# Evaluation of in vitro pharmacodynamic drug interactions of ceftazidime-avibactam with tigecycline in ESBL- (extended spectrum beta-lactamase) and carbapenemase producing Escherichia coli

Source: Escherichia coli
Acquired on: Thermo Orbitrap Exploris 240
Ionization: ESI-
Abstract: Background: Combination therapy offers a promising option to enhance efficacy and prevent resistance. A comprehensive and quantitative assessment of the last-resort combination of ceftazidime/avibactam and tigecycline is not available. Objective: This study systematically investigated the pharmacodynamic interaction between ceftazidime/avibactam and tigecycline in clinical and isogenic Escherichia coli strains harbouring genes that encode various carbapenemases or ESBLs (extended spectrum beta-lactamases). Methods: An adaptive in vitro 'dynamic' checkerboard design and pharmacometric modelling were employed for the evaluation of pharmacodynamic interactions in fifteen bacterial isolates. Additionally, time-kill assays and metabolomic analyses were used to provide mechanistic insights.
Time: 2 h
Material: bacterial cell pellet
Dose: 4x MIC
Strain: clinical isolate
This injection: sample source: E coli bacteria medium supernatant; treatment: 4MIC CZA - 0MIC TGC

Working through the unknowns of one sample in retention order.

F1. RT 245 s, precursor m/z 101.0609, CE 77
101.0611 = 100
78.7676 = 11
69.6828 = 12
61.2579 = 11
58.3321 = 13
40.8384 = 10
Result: The ion is C5H9O2-. This scan alone may not settle the call.

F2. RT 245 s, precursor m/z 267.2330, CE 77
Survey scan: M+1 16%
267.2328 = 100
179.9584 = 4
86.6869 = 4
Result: Best ion formula, uncertain: C17H31O2-. This scan alone may not settle the call.

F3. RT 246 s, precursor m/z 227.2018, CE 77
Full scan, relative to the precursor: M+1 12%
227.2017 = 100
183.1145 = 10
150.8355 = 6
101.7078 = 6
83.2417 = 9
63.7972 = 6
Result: The ion is C14H27O2-. This scan alone may not settle the call.

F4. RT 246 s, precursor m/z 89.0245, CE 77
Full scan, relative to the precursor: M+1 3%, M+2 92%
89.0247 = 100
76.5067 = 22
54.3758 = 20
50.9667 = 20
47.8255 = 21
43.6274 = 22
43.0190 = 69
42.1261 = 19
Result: The ion is C3H5O3-. This scan alone may not settle the call.

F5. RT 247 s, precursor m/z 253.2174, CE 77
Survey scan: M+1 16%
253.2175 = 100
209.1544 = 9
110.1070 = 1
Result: Ion C16H29O2-, likely [M-H]- of C16H30O2; structure open. This scan alone may not settle the call.
Peak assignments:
  m/z 209.1544 C13H21O2- (C3H8 lost)
  m/z 253.2175 precursor

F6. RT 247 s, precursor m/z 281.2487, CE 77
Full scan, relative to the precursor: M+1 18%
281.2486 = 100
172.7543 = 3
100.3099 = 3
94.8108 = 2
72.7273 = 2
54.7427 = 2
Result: The ion is C18H33O2-. This scan alone may not settle the call.

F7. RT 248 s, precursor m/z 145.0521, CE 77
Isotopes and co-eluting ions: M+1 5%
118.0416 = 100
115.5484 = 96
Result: Ion C7H5N4-, likely [M-H]- of C7H6N4; structure open. This scan alone may not settle the call.
Peak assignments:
  m/z 118.0416 C6H4N3- (HCN lost)

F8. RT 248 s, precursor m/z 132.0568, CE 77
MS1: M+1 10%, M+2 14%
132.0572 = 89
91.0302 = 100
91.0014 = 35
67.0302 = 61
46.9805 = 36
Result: Ion C7H6N3-, likely [M-H]- of C7H7N3; structure open.
Peak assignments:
  m/z 67.0302 C3H3N2- (C4H3N lost)
  m/z 91.0302 C5H3N2- (C2H3N lost)
  m/z 132.0572 precursor
Chance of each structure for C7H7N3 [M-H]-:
  3-(cyanomethyl)pentanedinitrile, N#CCC(CC#N)CC#N (0.19)
  imidazo[1,2-a]pyridin-5-amine, Nc1cccc2nccn12 (0.08)
  1H-pyrrolo[1,2-a][1,3,5]triazepine, C1=Cn2cccc2NC=N1 (0.06)
  1-(1H-pyrrol-2-yl)imidazole, c1c[nH]c(-n2ccnc2)c1 (0.05)
  2-(1H-pyrrol-2-yl)-1H-imidazole, c1c[nH]c(-c2ncc[nH]2)c1 (0.03)
  none of these (0.59)
